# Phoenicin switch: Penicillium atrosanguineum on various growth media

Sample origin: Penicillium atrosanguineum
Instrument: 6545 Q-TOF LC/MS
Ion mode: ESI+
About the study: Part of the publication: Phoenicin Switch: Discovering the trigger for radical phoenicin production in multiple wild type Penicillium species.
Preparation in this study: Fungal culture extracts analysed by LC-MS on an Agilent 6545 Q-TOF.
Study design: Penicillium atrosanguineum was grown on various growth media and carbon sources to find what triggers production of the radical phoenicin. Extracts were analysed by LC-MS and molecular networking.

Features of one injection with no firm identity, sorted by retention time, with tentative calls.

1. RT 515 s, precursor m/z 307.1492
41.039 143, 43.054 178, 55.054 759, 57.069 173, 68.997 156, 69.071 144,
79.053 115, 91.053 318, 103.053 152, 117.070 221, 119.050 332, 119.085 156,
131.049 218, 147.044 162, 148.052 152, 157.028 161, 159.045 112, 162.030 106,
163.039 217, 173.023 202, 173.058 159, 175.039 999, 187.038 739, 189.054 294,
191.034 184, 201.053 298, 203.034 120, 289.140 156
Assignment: Mass differences fit H2O to 289.140. By mass alone: 119.085 C9H11+, 117.070 C9H9+, 79.053 C6H7+, 69.071 C5H9+, 57.069 C4H9+, 55.054 C4H7+, 43.054 C3H7+, 41.039 C3H5+. Formula: undetermined. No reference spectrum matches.

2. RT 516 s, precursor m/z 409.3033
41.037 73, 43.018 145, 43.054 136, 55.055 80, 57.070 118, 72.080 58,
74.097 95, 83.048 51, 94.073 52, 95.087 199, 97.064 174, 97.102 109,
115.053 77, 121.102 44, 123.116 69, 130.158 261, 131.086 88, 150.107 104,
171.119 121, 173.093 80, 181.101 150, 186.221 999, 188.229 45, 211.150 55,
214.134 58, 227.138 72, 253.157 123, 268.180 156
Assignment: By mass alone: 131.086 C10H11+, 130.158 C8H20N+, 74.097 C4H12N+, 72.080 C4H10N+, 57.070 C4H9+, 55.055 C4H7+, 43.054 C3H7+, 43.018 C2H3O+. Tentative formulas, best first: C23H41N2O4+ 0.15. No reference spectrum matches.

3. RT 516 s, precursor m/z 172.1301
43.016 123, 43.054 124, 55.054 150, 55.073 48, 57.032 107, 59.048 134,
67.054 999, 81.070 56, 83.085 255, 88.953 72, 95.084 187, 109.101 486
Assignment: Formula: undetermined. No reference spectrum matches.

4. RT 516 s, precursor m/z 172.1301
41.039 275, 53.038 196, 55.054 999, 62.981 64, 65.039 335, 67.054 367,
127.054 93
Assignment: Formula: undetermined. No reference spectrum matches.

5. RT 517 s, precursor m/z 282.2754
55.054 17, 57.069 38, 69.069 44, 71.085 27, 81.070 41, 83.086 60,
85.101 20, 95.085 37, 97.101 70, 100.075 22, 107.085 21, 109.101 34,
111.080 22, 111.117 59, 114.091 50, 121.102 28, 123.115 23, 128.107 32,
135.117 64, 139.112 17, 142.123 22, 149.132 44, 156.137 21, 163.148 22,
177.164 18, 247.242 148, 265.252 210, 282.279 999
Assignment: Tentatively the lipid FA 18:1 amide (C18H35NO, [M+H]+). Estimated probability 0.69.
Fragment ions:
- 282.279: C18H36NO+ (precursor)
- 265.252: C18H33O+ loss of NH3
- 247.242: C18H31+ loss of H2O + NH3
- 156.137: C9H18NO+ loss of C9H18
- 149.132: C11H17+ loss of C7H19NO
- 142.123: C8H16NO+ loss of C10H20
- 139.112: C9H15O+ loss of C9H21N
- 135.117: C10H15+ loss of C8H21NO
- 128.107: C7H14NO+ loss of C11H22
- 121.102: C9H13+ loss of C9H23NO
- 114.091: C6H12NO+ loss of C12H24
- 111.117: C8H15+ loss of C10H21NO
- 111.080: C7H11O+ loss of C11H25N
- 109.101: C8H13+ loss of C10H23NO
- 107.085: C8H11+ loss of C10H25NO
- 100.075: C5H10NO+ loss of C13H26
- 97.101: C7H13+ loss of C11H23NO
- 95.085: C7H11+ loss of C11H25NO
- 85.101: C6H13+ loss of C12H23NO
- 83.086: C6H11+ loss of C12H25NO
- 81.070: C6H9+
- 71.085: C5H11+
- 69.069: C5H9+
- 57.069: C4H9+
- 55.054: C4H7+

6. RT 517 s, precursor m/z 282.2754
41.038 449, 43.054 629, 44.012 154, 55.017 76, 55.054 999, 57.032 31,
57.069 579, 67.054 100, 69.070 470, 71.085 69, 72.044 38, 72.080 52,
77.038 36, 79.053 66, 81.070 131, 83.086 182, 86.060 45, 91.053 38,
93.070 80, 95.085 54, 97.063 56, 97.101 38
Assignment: By mass alone: 81.070 C6H9+, 79.053 C6H7+, 72.080 C4H10N+, 71.085 C5H11+, 69.070 C5H9+, 67.054 C5H7+, 57.069 C4H9+, 55.054 C4H7+, 55.017 C3H3O+, 43.054 C3H7+, 41.038 C3H5+. Formula: undetermined. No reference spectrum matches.

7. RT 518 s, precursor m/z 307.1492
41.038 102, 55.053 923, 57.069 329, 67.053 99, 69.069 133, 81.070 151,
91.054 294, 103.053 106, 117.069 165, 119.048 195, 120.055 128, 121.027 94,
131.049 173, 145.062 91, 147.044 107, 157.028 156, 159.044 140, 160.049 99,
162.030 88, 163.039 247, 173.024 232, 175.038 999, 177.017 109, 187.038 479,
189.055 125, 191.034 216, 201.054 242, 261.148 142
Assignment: Best ion formula, uncertain: C15H24NaO5+. The call may need more than this one scan. Estimated probability 0.69.
Fragment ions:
- 177.017: C7H6NaO4+ loss of C8H18O
- 163.039: C9H7O3+ loss of C6H17NaO2
- 159.044: C10H7O2+ loss of C5H17NaO3
- 147.044: C9H7O2+ loss of C6H17NaO3
- 145.062: C8H10NaO+ loss of C7H14O4
- 131.049: C9H7O+ loss of C6H17NaO4
- 121.027: C5H6NaO2+ loss of C10H18O3
- 119.048: C8H7O+ loss of C7H17NaO4
- 117.069: C9H9+ loss of C6H15NaO5
- 103.053: C8H7+
- 91.054: C7H7+
- 81.070: C6H9+
- 69.069: C5H9+
- 57.069: C4H9+
- 55.053: C4H7+
- 41.038: C3H5+

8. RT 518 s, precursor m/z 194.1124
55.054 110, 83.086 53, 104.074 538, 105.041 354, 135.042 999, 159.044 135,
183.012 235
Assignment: Formula: undetermined. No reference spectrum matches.
